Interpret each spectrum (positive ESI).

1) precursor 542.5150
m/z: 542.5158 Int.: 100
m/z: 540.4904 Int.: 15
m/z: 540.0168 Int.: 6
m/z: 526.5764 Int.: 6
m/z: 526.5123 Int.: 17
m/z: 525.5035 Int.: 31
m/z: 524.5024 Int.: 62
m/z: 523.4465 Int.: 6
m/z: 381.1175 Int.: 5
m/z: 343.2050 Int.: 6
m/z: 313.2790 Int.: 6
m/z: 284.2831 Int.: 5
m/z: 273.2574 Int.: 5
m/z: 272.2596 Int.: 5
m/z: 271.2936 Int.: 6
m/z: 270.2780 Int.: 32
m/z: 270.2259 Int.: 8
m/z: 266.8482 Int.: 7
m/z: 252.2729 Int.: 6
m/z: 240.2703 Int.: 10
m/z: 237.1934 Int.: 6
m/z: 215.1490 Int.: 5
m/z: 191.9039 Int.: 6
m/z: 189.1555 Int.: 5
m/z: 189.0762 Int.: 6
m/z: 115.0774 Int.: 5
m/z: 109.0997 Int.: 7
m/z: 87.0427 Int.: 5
Ion formula C33H68NO4+; adduct and structure open. Observed at 9.4 min.

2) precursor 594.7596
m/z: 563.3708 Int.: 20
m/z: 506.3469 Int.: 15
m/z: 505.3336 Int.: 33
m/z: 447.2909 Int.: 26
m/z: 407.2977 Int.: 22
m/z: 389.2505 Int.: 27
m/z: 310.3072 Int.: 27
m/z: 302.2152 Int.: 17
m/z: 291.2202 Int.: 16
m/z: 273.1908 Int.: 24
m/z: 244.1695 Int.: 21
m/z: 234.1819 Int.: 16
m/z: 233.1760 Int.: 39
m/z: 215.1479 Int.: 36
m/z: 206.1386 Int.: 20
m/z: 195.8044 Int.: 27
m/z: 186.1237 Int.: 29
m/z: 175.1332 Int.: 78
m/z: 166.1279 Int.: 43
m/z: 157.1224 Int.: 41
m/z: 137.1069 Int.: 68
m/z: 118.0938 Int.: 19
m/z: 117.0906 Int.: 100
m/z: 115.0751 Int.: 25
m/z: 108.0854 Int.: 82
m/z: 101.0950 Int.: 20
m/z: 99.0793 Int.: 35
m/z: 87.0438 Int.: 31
Small ions: 157.1224 C9H17O2+, 137.1069 C8H13N2+, 117.0906 C6H13O2+, 115.0751 C6H11O2+, 87.0438 C4H7O2+. No formula scored well. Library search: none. Observed at 9.3 min.

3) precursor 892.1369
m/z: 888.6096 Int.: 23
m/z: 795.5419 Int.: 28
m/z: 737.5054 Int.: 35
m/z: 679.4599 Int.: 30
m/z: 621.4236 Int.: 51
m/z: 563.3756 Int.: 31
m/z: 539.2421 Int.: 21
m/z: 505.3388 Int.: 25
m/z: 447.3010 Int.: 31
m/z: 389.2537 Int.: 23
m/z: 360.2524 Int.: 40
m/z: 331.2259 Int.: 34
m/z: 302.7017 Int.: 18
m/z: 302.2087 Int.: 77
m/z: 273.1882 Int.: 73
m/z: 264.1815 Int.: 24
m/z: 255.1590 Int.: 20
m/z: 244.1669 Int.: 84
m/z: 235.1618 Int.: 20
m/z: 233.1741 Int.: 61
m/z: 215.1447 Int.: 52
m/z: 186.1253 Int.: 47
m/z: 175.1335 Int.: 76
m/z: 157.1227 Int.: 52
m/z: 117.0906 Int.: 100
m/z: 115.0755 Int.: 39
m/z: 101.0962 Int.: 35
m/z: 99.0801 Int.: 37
Small ions: 157.1227 C9H17O2+, 117.0906 C6H13O2+, 115.0755 C6H11O2+, 101.0962 C6H13O+, 99.0801 C6H11O+. No formula scored well. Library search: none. Observed at 9.3 min.

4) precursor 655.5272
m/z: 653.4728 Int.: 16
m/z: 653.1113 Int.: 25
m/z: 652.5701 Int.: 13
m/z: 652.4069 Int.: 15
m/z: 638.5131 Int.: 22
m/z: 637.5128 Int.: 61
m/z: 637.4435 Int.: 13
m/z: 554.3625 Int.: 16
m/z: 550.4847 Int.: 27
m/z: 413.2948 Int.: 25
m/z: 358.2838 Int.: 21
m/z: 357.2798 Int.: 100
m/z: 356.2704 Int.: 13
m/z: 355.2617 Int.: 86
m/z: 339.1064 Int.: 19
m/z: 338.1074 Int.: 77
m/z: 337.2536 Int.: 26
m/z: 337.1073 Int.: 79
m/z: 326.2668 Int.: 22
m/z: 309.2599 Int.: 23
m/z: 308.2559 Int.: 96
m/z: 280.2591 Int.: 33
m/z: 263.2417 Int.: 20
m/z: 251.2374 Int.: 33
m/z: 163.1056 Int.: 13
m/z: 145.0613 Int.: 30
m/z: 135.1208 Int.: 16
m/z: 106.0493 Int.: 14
Ion formula C37H71N2O7+; adduct and structure open. A better scan would help confirm this. Observed at 9.4 min.

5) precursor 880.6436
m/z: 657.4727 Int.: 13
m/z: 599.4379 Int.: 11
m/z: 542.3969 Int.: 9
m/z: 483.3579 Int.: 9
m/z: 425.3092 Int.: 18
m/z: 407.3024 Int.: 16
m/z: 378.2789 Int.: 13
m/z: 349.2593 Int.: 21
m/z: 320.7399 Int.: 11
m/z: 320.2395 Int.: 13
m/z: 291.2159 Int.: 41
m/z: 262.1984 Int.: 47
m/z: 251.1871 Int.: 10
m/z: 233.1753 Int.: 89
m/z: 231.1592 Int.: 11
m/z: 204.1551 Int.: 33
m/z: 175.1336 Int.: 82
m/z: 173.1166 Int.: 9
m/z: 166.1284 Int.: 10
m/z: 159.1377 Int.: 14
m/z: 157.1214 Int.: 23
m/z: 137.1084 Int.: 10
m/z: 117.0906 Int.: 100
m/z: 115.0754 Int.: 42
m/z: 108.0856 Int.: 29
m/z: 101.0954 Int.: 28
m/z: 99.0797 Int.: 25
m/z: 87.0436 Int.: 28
Small ions: 159.1377 C9H19O2+, 115.0754 C6H11O2+, 87.0436 C4H7O2+. No formula scored well. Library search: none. Observed at 9.3 min.

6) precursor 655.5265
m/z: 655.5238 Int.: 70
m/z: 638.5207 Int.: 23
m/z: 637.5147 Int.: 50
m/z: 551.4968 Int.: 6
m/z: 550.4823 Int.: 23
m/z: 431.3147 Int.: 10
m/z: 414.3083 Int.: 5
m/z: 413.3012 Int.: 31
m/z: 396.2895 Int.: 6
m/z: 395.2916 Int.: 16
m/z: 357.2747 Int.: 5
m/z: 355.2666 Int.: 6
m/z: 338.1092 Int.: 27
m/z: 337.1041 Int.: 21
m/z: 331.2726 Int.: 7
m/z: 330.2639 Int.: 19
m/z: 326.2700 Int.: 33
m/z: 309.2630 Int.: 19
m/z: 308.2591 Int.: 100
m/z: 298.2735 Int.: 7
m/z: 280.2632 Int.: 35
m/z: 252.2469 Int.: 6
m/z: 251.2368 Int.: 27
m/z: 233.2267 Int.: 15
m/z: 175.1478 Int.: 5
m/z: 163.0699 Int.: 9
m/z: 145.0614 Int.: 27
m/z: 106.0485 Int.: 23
Likely formula C37H70N2O7 ([M+H]+, ion C37H71N2O7+). Observed at 9.4 min.
Possible structures for C37H70N2O7 [M+H]+ (probability): CC(C)CCCCCCCCCCCC(=O)OC(CCCCCCCCCCCC(C)C)CC(=O)NCC(=O)NC(CO)C(=O)O 0.30 | NAGlySer 15:0/17:0, CCCCCCCCCCCCCCC(=O)OC(CCCCCCCC)CCCCCCCC(=O)NCC(=O)NC(CO)C(=O)O 0.05 | not listed 0.65
Annotated peaks: m/z 145.0614 C5H9N2O3+ | m/z 175.1478 C13H19+ | m/z 233.2267 C17H29+ | m/z 251.2368 C17H31O+ | m/z 280.2632 C18H34NO+ | m/z 298.2735 C18H36NO2+ | m/z 308.2591 C19H34NO2+ | m/z 326.2700 C22H34N2+• | m/z 330.2639 C18H36NO4+ | m/z 331.2726 C21H35N2O+ | m/z 357.2747 C19H37N2O4+ | m/z 395.2916 C22H39N2O4+ | m/z 413.3012 C22H41N2O5+ | m/z 550.4823 C34H64NO4+ | m/z 637.5147 C37H69N2O6+ | m/z 655.5238 C37H71N2O7+ (precursor)

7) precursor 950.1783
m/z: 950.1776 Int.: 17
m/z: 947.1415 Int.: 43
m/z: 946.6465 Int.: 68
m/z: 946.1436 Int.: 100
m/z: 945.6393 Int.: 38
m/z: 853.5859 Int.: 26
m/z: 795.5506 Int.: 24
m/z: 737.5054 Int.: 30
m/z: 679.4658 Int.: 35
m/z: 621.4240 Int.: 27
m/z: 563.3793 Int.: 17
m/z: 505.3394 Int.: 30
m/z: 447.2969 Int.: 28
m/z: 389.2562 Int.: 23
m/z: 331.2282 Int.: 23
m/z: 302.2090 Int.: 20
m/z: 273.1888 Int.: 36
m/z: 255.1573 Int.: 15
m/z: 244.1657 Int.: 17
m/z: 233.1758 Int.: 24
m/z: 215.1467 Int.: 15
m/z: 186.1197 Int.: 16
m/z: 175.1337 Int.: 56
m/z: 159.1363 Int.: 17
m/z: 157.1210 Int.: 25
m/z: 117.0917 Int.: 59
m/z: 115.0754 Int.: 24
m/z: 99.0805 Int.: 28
Small ions: 115.0754 C6H11O2+, 99.0805 C6H11O+. No formula scored well. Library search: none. Observed at 9.7 min.

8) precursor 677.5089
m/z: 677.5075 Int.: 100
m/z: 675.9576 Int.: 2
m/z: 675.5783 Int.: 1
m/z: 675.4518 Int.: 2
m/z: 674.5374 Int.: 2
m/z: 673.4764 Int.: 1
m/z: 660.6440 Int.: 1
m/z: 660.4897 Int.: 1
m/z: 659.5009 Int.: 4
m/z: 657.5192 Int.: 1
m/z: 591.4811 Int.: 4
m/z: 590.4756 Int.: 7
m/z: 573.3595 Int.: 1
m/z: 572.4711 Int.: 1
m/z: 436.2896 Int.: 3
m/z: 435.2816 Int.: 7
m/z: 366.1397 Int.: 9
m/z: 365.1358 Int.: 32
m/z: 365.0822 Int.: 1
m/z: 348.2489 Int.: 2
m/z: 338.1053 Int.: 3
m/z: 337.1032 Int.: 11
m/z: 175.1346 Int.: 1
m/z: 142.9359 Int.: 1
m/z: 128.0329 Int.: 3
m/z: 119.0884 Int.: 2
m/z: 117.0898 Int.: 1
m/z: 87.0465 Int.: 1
Best ion formula, uncertain: C37H70N2NaO7+. Observed at 9.4 min.

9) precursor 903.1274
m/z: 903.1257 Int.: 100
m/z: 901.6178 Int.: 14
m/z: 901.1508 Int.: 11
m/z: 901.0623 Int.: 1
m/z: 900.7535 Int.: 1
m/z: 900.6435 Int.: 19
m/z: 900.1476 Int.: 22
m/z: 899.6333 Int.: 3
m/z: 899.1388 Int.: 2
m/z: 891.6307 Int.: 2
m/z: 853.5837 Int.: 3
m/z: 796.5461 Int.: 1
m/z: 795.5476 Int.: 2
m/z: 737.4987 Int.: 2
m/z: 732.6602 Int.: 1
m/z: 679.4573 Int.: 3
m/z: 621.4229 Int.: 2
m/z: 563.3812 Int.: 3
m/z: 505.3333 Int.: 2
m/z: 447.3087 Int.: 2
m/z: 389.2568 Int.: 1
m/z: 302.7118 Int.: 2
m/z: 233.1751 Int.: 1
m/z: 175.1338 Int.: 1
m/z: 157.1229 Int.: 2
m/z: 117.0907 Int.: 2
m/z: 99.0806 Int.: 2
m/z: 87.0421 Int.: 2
Small ions: 117.0907 C6H13O2+, 99.0806 C6H11O+. No formula scored well. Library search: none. Observed at 9.3 min.

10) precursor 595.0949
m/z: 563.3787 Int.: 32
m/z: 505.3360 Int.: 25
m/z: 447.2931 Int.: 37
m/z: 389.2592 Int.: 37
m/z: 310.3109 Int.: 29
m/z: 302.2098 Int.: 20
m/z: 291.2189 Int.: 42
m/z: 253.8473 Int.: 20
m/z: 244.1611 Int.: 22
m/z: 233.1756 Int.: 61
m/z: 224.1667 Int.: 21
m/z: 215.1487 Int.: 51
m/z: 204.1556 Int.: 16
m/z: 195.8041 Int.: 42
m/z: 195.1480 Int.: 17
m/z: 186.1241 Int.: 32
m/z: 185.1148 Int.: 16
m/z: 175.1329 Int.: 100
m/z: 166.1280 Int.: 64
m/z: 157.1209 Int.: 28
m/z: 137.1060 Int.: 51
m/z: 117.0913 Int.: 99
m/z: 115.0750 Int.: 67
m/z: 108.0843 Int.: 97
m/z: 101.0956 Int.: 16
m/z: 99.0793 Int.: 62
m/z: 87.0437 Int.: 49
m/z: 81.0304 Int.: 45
Small ions: 117.0913 C6H13O2+, 115.0750 C6H11O2+, 87.0437 C4H7O2+. No formula scored well. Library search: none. Observed at 9.3 min.

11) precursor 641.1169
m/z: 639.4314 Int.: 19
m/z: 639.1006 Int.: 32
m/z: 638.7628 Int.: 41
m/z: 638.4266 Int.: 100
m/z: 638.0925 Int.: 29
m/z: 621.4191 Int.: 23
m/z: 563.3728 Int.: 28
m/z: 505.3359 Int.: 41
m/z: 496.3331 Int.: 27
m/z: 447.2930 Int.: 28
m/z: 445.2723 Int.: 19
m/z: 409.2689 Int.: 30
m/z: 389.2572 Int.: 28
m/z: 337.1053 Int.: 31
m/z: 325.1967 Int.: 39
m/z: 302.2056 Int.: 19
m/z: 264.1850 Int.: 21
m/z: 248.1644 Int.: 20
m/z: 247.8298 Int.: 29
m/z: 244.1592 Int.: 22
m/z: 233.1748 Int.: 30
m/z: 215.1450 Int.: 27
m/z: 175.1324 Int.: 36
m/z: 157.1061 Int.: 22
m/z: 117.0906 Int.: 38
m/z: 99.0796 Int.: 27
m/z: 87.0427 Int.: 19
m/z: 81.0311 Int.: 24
Best ion formula, uncertain: C30H25O16+. A better scan would help confirm this. Much of the strong signal is not assigned to this ion. Observed at 9.7 min.

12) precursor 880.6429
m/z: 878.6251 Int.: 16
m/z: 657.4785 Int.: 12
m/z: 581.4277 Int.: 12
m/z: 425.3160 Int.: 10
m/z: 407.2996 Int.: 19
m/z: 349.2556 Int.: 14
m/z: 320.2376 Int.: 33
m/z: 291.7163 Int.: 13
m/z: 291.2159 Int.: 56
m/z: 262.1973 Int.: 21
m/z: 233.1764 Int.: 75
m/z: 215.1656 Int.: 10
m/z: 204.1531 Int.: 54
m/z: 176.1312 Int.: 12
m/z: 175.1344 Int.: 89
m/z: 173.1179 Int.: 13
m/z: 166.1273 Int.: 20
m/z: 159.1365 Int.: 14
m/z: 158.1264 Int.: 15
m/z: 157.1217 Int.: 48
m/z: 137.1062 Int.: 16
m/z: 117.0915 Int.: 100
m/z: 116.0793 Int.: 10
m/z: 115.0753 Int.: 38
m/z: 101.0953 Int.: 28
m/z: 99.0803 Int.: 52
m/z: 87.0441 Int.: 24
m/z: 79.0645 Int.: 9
Small ions: 117.0915 C6H13O2+, 115.0753 C6H11O2+, 99.0803 C6H11O+, 87.0441 C4H7O2+. No formula scored well. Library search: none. Observed at 9.3 min.

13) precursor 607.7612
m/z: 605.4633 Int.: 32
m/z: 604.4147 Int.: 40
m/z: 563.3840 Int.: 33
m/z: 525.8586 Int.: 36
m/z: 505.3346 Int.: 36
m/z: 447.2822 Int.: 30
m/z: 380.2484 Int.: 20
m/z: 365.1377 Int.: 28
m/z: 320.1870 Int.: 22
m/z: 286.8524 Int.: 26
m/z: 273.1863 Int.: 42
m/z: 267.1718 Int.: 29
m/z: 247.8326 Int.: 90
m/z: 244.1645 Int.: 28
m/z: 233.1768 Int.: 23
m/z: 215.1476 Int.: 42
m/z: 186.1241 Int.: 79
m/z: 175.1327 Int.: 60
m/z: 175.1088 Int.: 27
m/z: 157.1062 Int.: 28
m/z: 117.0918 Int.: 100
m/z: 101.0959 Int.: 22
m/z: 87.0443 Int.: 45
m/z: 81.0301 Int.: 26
Small ions: 101.0959 C6H13O+, 87.0443 C4H7O2+. No formula scored well. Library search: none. Observed at 9.3 min.

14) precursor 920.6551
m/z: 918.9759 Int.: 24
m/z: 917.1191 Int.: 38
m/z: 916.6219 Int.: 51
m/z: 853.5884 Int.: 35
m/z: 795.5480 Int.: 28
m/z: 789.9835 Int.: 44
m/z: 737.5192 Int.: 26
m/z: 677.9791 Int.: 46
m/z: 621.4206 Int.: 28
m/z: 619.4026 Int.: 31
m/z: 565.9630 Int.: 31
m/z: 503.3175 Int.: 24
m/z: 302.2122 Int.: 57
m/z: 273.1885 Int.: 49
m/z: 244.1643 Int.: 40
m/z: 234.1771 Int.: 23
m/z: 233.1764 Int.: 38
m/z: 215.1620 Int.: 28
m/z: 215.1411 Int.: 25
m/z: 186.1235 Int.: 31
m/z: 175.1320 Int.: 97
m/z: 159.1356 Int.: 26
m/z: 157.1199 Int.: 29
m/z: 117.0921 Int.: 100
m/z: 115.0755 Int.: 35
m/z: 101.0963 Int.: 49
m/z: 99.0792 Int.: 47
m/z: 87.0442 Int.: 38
Small ions: 115.0755 C6H11O2+, 101.0963 C6H13O+, 87.0442 C4H7O2+. No formula scored well. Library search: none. Observed at 9.5 min.

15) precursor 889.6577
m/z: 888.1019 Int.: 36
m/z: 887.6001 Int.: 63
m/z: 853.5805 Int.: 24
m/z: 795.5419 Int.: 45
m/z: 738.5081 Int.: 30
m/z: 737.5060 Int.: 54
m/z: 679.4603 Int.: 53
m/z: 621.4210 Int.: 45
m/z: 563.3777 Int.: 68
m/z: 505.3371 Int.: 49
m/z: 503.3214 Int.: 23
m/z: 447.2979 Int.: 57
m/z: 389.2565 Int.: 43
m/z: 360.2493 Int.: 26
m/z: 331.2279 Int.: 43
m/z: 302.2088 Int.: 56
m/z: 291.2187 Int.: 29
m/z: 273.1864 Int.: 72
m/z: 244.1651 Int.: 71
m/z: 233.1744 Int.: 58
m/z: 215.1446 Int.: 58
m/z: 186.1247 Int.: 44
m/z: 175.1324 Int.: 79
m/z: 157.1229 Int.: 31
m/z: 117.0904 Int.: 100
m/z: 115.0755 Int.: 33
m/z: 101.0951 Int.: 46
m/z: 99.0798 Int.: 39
Small ions: 115.0755 C6H11O2+. No formula scored well. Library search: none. Observed at 9.3 min.

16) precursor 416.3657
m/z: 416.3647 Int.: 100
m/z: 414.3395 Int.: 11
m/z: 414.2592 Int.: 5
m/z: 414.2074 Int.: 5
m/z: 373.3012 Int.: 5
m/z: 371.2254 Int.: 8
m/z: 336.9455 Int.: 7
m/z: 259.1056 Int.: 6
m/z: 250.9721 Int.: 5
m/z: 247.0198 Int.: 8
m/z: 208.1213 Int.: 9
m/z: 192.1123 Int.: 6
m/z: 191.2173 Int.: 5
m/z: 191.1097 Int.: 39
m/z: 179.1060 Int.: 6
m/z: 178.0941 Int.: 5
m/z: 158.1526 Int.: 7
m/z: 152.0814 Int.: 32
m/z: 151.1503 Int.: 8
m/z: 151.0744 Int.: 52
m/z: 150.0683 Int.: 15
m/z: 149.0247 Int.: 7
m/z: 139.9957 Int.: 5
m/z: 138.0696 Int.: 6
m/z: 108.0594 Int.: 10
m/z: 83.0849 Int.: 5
Small ions: 152.0814 C7H10N3O+, 83.0849 C6H11+. No formula scored well. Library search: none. Observed at 9.4 min.

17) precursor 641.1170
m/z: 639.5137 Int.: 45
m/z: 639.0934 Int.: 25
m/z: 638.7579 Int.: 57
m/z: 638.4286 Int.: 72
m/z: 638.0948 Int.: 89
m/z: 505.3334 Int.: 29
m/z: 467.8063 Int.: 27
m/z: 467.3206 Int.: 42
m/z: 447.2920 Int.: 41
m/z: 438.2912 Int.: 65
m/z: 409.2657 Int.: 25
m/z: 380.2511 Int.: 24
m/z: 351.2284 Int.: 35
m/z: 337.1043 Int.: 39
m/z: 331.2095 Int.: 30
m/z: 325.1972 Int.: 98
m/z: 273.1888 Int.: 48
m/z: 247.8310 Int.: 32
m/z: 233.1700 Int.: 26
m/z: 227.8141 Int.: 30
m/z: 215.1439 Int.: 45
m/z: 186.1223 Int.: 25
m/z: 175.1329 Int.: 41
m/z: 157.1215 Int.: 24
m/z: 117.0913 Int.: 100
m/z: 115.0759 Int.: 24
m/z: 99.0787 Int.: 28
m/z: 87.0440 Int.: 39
Best ion formula, uncertain: C30H25O16+. A better scan would help confirm this. Much of the strong signal is not assigned to this ion. Observed at 9.7 min.

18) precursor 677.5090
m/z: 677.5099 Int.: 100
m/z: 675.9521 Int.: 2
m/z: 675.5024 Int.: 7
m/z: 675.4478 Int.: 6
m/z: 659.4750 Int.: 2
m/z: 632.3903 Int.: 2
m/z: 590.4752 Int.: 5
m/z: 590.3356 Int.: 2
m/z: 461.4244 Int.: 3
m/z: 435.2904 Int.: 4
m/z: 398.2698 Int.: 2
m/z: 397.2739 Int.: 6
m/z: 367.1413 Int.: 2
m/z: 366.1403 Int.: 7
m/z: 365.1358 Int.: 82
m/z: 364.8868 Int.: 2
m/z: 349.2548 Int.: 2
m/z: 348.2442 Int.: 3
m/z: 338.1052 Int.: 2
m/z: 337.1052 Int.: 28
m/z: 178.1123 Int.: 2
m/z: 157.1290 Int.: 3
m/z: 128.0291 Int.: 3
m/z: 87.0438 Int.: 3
Best ion formula, uncertain: C37H70N2NaO7+. Observed at 9.4 min.

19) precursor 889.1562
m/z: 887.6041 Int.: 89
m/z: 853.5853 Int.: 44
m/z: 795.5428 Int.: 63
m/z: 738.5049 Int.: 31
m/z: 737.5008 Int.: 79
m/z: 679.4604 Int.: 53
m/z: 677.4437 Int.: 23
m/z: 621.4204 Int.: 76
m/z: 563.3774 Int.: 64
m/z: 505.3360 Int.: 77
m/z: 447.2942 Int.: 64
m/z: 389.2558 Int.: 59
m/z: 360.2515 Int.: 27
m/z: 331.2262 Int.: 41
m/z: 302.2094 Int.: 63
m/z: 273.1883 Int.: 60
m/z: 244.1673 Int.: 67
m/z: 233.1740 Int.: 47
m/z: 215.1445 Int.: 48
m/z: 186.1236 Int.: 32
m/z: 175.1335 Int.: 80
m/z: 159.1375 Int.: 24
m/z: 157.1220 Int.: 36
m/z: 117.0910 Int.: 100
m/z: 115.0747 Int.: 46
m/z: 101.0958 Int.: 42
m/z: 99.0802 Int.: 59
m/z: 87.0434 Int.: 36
Small ions: 159.1375 C9H19O2+, 157.1220 C9H17O2+, 117.0910 C6H13O2+, 101.0958 C6H13O+, 99.0802 C6H11O+, 87.0434 C4H7O2+. No formula scored well. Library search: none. Observed at 9.3 min.

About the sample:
Species: Homo sapiens
Acquired on: maXis
Sample: material: feces
Study: Danone fermentation study
